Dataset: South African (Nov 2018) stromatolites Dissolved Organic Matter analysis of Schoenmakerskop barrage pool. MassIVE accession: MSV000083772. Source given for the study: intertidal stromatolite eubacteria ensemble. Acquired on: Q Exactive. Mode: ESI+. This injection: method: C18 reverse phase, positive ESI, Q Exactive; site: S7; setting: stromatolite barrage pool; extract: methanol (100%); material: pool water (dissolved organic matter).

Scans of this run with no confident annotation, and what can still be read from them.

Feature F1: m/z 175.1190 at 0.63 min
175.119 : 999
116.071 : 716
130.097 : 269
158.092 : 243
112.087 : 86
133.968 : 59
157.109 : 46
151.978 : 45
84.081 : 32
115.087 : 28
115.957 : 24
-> [M+H]+ of C6H14N4O2, probably Arginine, NC(N)=NCCCC(N)C(=O)O. Class: Carboxylic acids and derivatives. Estimated probability 0.88.
Possible structures for C6H14N4O2 [M+H]+ (probability): 0.88 Arginine, NC(N)=NCCCC(N)C(=O)O; 0.12 other
Peaks: 84.081 C5H10N+ (CH5N3O2 lost); 112.087 C5H10N3+ (CH5NO2 lost); 116.071 C5H10NO2+ (piece *CCCC(N)C(=O)O); 130.097 C5H12N3O+ (CH3NO lost); 157.109 C6H13N4O+ (H2O lost); 158.092 C6H12N3O2+ (NH3 lost); 175.119 precursor

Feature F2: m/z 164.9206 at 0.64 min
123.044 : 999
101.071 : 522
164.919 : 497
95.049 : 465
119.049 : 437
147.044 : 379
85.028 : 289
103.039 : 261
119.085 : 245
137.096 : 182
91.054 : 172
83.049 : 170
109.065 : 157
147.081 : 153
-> No annotation.

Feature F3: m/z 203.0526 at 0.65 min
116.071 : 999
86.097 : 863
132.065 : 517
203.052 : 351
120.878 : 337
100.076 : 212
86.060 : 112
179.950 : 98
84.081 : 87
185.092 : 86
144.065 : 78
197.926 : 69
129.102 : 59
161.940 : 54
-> Unknown.

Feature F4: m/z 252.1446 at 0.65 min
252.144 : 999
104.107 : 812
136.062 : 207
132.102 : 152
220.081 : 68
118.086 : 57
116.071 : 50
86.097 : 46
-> Small ions: 136.062 C5H6N5+, 132.102 C6H14NO2+, 118.086 C5H12NO2+, 116.071 C5H10NO2+, 104.107 C5H14NO+, 86.097 C5H12N+. Commonly read as 136.062 (protonated adenine), 104.107 (choline), though other structures fit. Ranked ion formulas (unconfirmed): C10H22NO6+ 0.32.

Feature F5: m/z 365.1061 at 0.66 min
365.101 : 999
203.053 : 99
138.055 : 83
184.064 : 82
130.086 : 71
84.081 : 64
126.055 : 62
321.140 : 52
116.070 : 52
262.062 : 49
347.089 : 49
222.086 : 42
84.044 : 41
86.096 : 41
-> Losses from the precursor: C6H10O5 to 203.053. Small ions: 138.055 C7H8NO2+, 130.086 C6H12NO2+, 126.055 C6H8NO2+, 116.070 C5H10NO2+, 86.096 C5H12N+, 84.081 C5H10N+, 84.044 C4H6NO+. Commonly read as 86.096 (leucine or isoleucine immonium), 84.081 (lysine or pipecolate immonium), 84.044 (glutamate or glutamine fragment), though other structures fit.

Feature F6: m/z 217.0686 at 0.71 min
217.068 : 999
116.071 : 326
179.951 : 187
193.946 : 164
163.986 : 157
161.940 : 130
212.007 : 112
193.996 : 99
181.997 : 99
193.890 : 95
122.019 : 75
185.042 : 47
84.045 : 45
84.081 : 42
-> Reads as inorganic or metal-containing ion. This scan alone may not settle the call. Estimated probability 0.78.

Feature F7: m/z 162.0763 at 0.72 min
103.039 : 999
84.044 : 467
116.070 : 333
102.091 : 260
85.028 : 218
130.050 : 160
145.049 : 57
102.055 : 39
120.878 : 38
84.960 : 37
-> Tentatively Glutamic acid gamma methyl ester, COC(=O)CCC(N)C(=O)O (C6H11NO4, [M+H]+). Class: Carboxylic acids and derivatives. Estimated probability 0.66.
Possible structures for C6H11NO4 [M+H]+ (probability): 0.66 Glutamic acid gamma methyl ester, COC(=O)CCC(N)C(=O)O; 0.03 methyl glutamate, COC(=O)C(N)CCC(=O)O; 0.31 other
Peaks: 84.044 C4H6NO+ (C2H6O3 lost); 85.028 C4H5O2+ (C2H7NO2 lost); 103.039 C4H7O3+ (C2H5NO lost); 116.070 C5H10NO2+ (CH2O2 lost); 130.050 C5H8NO3+ (CH4O lost); 145.049 C6H9O4+ (NH3 lost)

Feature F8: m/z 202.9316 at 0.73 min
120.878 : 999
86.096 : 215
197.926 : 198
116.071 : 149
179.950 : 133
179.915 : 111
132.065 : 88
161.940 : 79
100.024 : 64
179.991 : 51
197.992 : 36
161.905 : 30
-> Reads as inorganic or metal-containing ion. Estimated probability 0.80.

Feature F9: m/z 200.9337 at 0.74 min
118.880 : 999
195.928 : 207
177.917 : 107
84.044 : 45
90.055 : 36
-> Reads as inorganic or metal-containing ion. Estimated probability 0.80.

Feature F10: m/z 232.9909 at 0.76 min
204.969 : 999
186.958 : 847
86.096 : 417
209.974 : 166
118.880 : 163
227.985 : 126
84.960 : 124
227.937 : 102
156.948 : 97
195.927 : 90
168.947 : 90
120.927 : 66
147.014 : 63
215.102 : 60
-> Reads as inorganic or metal-containing ion. Estimated probability 0.80.

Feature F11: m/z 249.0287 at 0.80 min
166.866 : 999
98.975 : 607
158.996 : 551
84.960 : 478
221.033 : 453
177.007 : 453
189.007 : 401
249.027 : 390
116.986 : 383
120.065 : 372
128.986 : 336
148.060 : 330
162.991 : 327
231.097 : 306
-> Probably not a sample metabolite as such: calcium adduct ion, CaC7H13O7+. Estimated probability 0.73.

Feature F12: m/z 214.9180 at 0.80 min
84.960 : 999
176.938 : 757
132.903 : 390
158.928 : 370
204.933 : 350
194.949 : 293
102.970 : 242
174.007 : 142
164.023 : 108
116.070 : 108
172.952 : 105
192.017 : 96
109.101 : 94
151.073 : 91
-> Reads as inorganic or metal-containing ion. This scan alone may not settle the call. Estimated probability 0.78.

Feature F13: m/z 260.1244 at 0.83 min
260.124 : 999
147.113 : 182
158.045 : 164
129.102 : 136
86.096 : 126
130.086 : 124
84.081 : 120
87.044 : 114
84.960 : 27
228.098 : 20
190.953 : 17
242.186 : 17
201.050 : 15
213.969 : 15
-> Losses from the precursor: CH4O to 228.098. Small ions: 158.045 C6H8NO4+, 147.113 C6H15N2O2+, 130.086 C6H12NO2+, 129.102 C6H13N2O+, 87.044 C4H7O2+, 86.096 C5H12N+, 84.081 C5H10N+. Commonly read as 86.096 (leucine or isoleucine immonium), 84.081 (lysine or pipecolate immonium), though other structures fit.

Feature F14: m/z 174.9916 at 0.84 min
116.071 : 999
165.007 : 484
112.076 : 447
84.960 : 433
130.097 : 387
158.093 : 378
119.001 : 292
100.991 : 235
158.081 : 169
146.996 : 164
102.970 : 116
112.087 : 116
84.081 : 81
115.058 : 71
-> Probably not a sample metabolite as such: calcium adduct ion, CaC4H7O5+. This scan alone may not settle the call. Estimated probability 0.82.

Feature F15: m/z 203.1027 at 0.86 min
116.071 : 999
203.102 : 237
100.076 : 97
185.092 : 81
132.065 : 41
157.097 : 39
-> [M+H]+ of C8H14N2O4; a weak lead is Ser-Pro, NC(CO)C(=O)N1CCCC1C(=O)O or something close to it. Class: Carboxylic acids and derivatives. Estimated probability 0.54.
Possible structures for C8H14N2O4 [M+H]+ (probability): 0.54 Ser-Pro, NC(CO)C(=O)N1CCCC1C(=O)O; 0.46 other
Peaks: 100.076 C5H10NO+ (C3H5NO3 lost); 116.071 C5H10NO2+ (C3H5NO2 lost); 132.065 C5H10NO3+ (C3H5NO lost); 185.092 C8H13N2O3+ (H2O lost); 203.102 precursor

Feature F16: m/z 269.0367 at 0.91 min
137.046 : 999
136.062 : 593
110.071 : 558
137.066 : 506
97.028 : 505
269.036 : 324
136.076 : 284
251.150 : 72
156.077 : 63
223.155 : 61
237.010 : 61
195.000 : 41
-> Not annotated.

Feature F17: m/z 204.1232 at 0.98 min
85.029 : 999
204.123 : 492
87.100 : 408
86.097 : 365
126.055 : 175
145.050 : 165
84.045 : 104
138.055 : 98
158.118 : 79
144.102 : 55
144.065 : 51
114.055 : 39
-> [M]+ of C9H18NO4, probably Acetylcarnitine, CC(=O)OC(CC(=O)O)C[N+](C)(C)C. Estimated probability 0.87.
Possible structures for C9H18NO4 [M]+ (probability): 0.87 Acetylcarnitine, CC(=O)OC(CC(=O)O)C[N+](C)(C)C; 0.13 other
Peaks: 84.045 C4H6NO+ (C5H12O3 lost); 85.029 C4H5O2+ acylcarnitine marker; 86.097 C5H12N+ (C4H6O4 lost); 126.055 C6H8NO2+ (C3H10O2 lost); 138.055 C7H8NO2+ (C2H10O2 lost); 144.065 C6H10NO3+ (C3H8O lost); 144.102 C7H14NO2+ (C2H4O2 lost); 145.050 C6H9O4+ (piece *CC(CC(=O)O)OC(C)=O); 158.118 C8H16NO2+ (CH2O2 lost); 204.123 precursor

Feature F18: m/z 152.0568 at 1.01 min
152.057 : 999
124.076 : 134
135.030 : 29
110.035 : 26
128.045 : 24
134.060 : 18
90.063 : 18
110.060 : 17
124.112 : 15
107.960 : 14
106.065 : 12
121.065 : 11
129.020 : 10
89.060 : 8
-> The ion is C5H6N5O+.

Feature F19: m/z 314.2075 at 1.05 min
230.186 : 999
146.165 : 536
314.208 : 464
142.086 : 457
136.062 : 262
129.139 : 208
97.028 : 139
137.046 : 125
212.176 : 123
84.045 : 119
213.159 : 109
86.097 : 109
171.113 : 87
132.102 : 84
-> Small ions: 171.113 C8H15N2O2+, 146.165 C7H20N3+, 142.086 C7H12NO2+, 136.062 C5H6N5+, 132.102 C6H14NO2+, 129.139 C7H17N2+, 97.028 C5H5O2+, 86.097 C5H12N+, 84.045 C4H6NO+. Commonly read as 136.062 (protonated adenine), though other structures fit. Ranked ion formulas (unconfirmed): C15H28N3O4+ 0.47.

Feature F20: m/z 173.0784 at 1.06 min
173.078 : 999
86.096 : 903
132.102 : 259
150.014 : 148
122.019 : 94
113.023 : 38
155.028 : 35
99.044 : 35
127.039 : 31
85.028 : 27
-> No confident match or formula.

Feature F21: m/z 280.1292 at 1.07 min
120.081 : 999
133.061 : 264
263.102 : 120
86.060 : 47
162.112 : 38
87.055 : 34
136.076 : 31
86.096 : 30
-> [M+H]+ of C13H17N3O4; a weak lead is Phe-Asn, NC(=O)CC(NC(=O)C(N)Cc1ccccc1)C(=O)O or something close to it. Class: Carboxylic acids and derivatives. Estimated probability 0.69.
Possible structures for C13H17N3O4 [M+H]+ (probability): 0.69 Phe-Asn, NC(=O)CC(NC(=O)C(N)Cc1ccccc1)C(=O)O; 0.31 other
Peaks: 86.060 C4H8NO+ (C9H10N2O3 lost); 120.081 C8H10N+ (C5H8N2O4 lost); 133.061 C4H9N2O3+ (C9H9NO lost); 263.102 C13H15N2O4+ (NH3 lost)

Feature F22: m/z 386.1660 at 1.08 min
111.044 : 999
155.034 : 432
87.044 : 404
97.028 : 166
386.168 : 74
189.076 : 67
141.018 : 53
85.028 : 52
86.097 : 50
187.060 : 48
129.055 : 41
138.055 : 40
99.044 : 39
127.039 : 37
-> C14H28NO11+; most likely C14H24O11 as [M+NH4]+. No structure assigned. Class: Organooxygen compounds. Estimated probability 0.87.
Peaks: 85.028 C4H5O2+; 87.044 C4H7O2+; 97.028 C5H5O2+; 111.044 C6H7O2+; 129.055 C6H9O3+; 141.018 C6H5O4+; 155.034 C7H7O4+; 187.060 C8H11O5+ (C6H17NO6 lost); 189.076 C8H13O5+ (C6H15NO6 lost); 386.168 precursor

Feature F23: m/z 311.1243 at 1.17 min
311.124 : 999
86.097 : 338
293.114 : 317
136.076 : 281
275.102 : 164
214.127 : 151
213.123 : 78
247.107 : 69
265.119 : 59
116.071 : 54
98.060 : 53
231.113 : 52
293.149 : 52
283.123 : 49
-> Best ion formula, uncertain: C14H19N2O6+. Estimated probability 0.57.
Peaks: 86.097 C5H12N+; 98.060 C5H8NO+; 116.071 C5H10NO2+ (C9H9NO4 lost); 136.076 C8H10NO+ (C6H9NO5 lost); 213.123 C10H17N2O3+ (C4H2O3 lost); 231.113 C13H15N2O2+ (CH4O4 lost); 247.107 C13H15N2O3+ (CH2O2 + H2O lost); 265.119 C13H17N2O4+ (CH2O2 lost); 275.102 C14H15N2O4+ (2 H2O lost); 293.114 C14H17N2O5+ (H2O lost); 311.124 precursor

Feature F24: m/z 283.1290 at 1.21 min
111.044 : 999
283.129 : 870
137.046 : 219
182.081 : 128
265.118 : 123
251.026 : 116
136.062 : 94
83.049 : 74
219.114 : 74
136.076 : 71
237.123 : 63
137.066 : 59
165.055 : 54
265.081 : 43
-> [M+H]+ of C13H18N2O5; a weak lead is Thr-Tyr, CC(O)C(N)C(=O)NC(Cc1ccc(O)cc1)C(=O)O or something close to it. Class: Carboxylic acids and derivatives. Estimated probability 0.51.
Possible structures for C13H18N2O5 [M+H]+ (probability): 0.41 Thr-Tyr, CC(O)C(N)C(=O)NC(Cc1ccc(O)cc1)C(=O)O; 0.59 other
Peaks: 83.049 C5H7O+; 111.044 C6H7O2+ (C7H12N2O3 lost); 136.076 C8H10NO+ (C5H9NO4 lost); 165.055 C9H9O3+ (C4H10N2O2 lost); 182.081 C9H12NO3+ (C4H7NO2 lost); 237.123 C12H17N2O3+ (CH2O2 lost); 265.118 C13H17N2O4+ (H2O lost); 283.129 precursor

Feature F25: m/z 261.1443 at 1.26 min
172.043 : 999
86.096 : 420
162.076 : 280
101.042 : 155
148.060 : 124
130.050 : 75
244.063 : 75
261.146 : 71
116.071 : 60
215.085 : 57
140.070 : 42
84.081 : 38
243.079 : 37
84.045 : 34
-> Best ion formula, uncertain: C11H21N2O5+. This scan alone may not settle the call.

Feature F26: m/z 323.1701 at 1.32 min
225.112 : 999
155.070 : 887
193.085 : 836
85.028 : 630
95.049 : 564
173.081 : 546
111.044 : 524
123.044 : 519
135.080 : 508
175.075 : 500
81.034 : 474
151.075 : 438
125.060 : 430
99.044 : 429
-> Small ions: 173.081 C8H13O4+, 123.044 C7H7O2+, 111.044 C6H7O2+, 99.044 C5H7O2+, 95.049 C6H7O+, 85.028 C4H5O2+, 81.034 C5H5O+.

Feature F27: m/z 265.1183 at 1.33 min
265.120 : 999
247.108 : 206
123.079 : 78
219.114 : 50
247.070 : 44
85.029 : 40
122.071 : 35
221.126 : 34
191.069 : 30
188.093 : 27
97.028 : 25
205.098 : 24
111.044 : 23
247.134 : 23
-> Losses from the precursor: H2O to 247.108, C2H4O2 to 205.098. Small ions: 122.071 C6H8N3+, 111.044 C6H7O2+, 97.028 C5H5O2+, 85.029 C4H5O2+.

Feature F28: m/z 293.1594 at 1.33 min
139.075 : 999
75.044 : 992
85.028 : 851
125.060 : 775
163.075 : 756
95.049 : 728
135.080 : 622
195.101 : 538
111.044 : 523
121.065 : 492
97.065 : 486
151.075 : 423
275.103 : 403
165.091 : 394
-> Ranked ion formulas (unconfirmed): C13H25O7+ 0.87. Top candidate: [M+H]+ of C13H24O7. Under C13H25O7+: assigned ions: 195.101 C11H15O3+, 165.091 C10H13O2+, 163.075 C10H11O2+, 151.075 C9H11O2+, 139.075 C8H11O2+, 135.080 C9H11O+, 125.060 C7H9O2+, 121.065 C8H9O+, 111.044 C6H7O2+, 97.065 C6H9O+, 95.049 C6H7O+, 85.028 C4H5O2+, 75.044 C3H7O2+.

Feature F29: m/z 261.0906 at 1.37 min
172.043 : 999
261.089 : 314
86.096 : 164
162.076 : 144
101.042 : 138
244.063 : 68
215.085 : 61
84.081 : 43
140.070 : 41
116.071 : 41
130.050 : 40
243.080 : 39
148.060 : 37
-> C10H17N2O4S+; most likely C10H16N2O4S as [M+H]+. No structure assigned. Class: Carboxylic acids and derivatives. This scan alone may not settle the call. Estimated probability 0.86.
Peaks: 84.081 C5H10N+ (C5H7NO4S lost); 86.096 C5H12N+ (C5H5NO4S lost); 101.042 C5H9S+ (C5H8N2O4 lost); 116.071 C5H10NO2+ (C5H7NO2S lost); 140.070 C7H10NO2+ (C3H7NO2S lost); 162.076 C6H12NO4+ (C4H5NS lost); 172.043 C7H10NO2S+ (C3H7NO2 lost); 215.085 C9H15N2O2S+ (CH2O2 lost); 244.063 C10H14NO4S+ (NH3 lost); 261.089 precursor
